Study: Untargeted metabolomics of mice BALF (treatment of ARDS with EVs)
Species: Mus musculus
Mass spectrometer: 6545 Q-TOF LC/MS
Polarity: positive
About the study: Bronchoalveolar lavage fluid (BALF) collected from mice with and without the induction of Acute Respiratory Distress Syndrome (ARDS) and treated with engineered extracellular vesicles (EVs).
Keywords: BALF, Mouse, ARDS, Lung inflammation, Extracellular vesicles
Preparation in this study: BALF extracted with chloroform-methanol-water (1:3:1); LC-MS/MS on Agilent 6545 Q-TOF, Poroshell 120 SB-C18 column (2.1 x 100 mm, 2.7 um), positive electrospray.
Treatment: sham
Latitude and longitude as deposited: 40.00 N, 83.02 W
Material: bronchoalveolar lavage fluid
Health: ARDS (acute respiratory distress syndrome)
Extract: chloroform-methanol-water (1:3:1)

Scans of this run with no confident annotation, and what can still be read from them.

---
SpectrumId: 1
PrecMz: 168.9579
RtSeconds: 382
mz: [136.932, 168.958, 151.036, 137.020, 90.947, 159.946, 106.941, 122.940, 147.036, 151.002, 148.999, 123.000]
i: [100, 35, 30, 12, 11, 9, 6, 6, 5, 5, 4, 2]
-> Reads as inorganic or metal-containing ion. A better scan would help confirm this. Confidence 0.78.

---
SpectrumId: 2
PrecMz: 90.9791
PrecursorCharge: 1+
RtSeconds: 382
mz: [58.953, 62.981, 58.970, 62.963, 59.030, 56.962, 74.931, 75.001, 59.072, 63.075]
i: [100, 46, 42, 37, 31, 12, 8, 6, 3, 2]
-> Reads as inorganic or metal-containing ion. Confidence 0.80.

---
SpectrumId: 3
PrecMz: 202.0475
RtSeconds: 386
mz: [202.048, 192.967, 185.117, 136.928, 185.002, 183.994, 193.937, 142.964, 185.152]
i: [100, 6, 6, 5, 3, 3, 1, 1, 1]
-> Best ion formula, uncertain: C9H9NNaO3+. Another ion of the same compound would help confirm this.

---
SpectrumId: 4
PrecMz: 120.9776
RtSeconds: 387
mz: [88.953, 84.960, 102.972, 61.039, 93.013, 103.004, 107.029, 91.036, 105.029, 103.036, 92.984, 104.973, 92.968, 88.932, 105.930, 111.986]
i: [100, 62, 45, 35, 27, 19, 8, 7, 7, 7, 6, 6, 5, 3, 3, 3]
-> Reads as inorganic or metal-containing ion. A better scan would help confirm this. Confidence 0.73.

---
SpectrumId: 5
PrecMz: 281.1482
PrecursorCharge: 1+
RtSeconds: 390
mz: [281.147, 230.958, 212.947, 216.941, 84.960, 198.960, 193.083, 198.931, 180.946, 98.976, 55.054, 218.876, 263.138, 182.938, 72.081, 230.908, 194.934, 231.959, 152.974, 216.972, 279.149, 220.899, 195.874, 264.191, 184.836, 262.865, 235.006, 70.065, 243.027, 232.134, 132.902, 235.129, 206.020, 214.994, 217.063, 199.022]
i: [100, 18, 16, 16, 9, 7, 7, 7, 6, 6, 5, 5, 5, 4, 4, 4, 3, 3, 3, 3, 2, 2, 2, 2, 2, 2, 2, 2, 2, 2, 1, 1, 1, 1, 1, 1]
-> Mass differences fit H2O to 263.138.

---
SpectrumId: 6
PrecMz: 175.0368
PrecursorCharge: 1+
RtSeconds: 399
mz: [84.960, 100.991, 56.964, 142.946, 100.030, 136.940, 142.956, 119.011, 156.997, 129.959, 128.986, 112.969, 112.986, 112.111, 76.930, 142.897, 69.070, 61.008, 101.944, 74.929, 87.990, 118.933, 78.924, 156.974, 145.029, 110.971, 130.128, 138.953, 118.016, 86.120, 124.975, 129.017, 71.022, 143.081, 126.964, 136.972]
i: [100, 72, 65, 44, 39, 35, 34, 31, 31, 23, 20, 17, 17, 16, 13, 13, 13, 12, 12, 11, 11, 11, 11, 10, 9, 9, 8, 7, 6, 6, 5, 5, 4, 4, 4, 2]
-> Reads as inorganic or metal-containing ion. Confidence 0.65.

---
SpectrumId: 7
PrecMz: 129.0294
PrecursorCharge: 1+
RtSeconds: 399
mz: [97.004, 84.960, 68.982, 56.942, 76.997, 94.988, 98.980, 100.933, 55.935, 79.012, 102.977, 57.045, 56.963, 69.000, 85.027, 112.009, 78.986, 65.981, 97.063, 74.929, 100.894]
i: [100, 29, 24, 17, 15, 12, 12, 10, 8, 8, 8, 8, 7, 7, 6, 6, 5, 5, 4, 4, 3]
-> Reads as inorganic or metal-containing ion. A better scan would help confirm this. Confidence 0.67.

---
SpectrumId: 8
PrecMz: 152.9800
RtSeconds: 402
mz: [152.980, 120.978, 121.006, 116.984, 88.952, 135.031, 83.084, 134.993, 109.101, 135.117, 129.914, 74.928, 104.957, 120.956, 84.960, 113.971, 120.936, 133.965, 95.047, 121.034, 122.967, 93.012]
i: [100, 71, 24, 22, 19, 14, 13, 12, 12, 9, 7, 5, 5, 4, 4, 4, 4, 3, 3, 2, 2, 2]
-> Reads as inorganic or metal-containing ion. A better scan would help confirm this. Confidence 0.78.
